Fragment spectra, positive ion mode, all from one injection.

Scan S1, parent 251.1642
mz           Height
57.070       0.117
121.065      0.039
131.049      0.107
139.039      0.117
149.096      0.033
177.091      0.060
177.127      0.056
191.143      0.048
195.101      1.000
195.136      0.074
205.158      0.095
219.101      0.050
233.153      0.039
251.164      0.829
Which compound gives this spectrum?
Tentatively 3,5-Di-Tert-Butyl-4-Hydroxybenzoic Acid, CC(C)(C)c1cc(C(=O)O)cc(C(C)(C)C)c1O or a related isomer (C15H22O3, [M+H]+). Class: Benzene and substituted derivatives. Estimated probability 0.52. RT = 17.0 min.
Peak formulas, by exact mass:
  m/z 57.070 C4H9+
  m/z 131.049 C9H7O+
  m/z 139.039 C7H7O3+
  m/z 177.091 C11H13O2+
  m/z 177.127 C12H17O+
  m/z 191.143 C13H19O+
  m/z 195.101 C11H15O3+
  m/z 205.158 C14H21O+
  m/z 251.164 C15H23O3+ (precursor)
Chance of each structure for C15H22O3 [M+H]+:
  3,5-Di-Tert-Butyl-4-Hydroxybenzoic Acid, CC(C)(C)c1cc(C(=O)O)cc(C(C)(C)C)c1O (13%)
  other (87%)

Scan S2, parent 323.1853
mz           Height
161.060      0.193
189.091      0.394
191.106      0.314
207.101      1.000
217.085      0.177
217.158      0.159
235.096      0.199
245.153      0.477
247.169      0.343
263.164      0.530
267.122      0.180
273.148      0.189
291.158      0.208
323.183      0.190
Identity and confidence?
Ion C18H27O5+, likely [M+H]+ of C18H26O5; structure open. Estimated probability 0.88. RT = 17.0 min.
Peak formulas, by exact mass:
  m/z 161.060 C10H9O2+
  m/z 189.091 C12H13O2+
  m/z 191.106 C12H15O2+
  m/z 207.101 C12H15O3+
  m/z 217.158 C15H21O+
  m/z 235.096 C13H15O4+
  m/z 245.153 C16H21O2+
  m/z 247.169 C16H23O2+
  m/z 263.164 C16H23O3+
  m/z 267.122 C14H19O5+
  m/z 273.148 C17H21O3+
  m/z 291.158 C17H23O4+
  m/z 323.183 C18H27O5+ (precursor)

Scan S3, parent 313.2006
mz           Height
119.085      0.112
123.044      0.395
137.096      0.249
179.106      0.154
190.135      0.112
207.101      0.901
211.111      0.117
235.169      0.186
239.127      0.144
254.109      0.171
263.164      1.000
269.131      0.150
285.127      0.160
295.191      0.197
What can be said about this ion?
Ion C17H29O5+, likely [M+H]+ of C17H28O5; structure open. Estimated probability 0.79. RT = 17.3 min.
Peak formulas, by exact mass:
  m/z 119.085 C9H11+
  m/z 123.044 C7H7O2+
  m/z 137.096 C9H13O+
  m/z 179.106 C11H15O2+
  m/z 190.135 C13H18O+•
  m/z 211.111 C15H15O+
  m/z 235.169 C15H23O2+
  m/z 239.127 C13H19O4+
  m/z 263.164 C16H23O3+

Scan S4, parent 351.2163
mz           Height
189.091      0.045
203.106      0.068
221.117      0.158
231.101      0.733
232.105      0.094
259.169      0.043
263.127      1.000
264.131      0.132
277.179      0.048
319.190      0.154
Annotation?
Ion C20H31O5+, likely [M+H]+ of C20H30O5; structure open. Estimated probability 0.90. RT = 17.5 min.
Peak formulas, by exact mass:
  m/z 189.091 C12H13O2+
  m/z 203.106 C13H15O2+
  m/z 221.117 C13H17O3+
  m/z 259.169 C17H23O2+
  m/z 263.127 C15H19O4+
  m/z 277.179 C17H25O3+
  m/z 319.190 C19H27O4+

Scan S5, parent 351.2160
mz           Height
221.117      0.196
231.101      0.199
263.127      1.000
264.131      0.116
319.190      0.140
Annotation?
Ion C20H31O5+, likely [M+H]+ of C20H30O5; structure open. Estimated probability 0.90. RT = 17.6 min.
Peak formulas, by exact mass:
  m/z 221.117 C13H17O3+
  m/z 263.127 C15H19O4+
  m/z 319.190 C19H27O4+

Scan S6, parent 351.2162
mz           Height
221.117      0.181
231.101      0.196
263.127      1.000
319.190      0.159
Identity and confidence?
Ion C20H31O5+, likely [M+H]+ of C20H30O5; structure open. Estimated probability 0.90. RT = 17.7 min.
Peak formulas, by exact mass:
  m/z 221.117 C13H17O3+
  m/z 263.127 C15H19O4+
  m/z 319.190 C19H27O4+

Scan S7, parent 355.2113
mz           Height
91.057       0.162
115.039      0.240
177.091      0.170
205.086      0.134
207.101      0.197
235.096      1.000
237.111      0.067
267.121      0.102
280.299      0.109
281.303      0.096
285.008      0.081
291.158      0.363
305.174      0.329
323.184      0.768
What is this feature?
Ion C19H31O6+, likely [M+H]+ of C19H30O6; structure open. Estimated probability 0.93. RT = 17.7 min.
Peak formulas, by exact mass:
  m/z 115.039 C5H7O3+
  m/z 177.091 C11H13O2+
  m/z 207.101 C12H15O3+
  m/z 237.111 C13H17O4+
  m/z 291.158 C17H23O4+
  m/z 305.174 C18H25O4+
  m/z 323.184 C18H27O5+

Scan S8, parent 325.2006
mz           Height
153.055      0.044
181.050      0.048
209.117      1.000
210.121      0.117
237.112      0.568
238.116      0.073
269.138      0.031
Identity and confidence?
Ion C18H29O5+, likely [M+H]+ of C18H28O5; structure open. Estimated probability 0.82. RT = 17.7 min.
Peak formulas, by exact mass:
  m/z 153.055 C8H9O3+
  m/z 181.050 C9H9O4+
  m/z 209.117 C12H17O3+
  m/z 237.112 C13H17O4+

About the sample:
Organism: Ostreopsis
MS platform: LTQ Orbitrap Elite
Run details: material: culture supernatant; extract: PPL solid phase extraction at pH 2
Study: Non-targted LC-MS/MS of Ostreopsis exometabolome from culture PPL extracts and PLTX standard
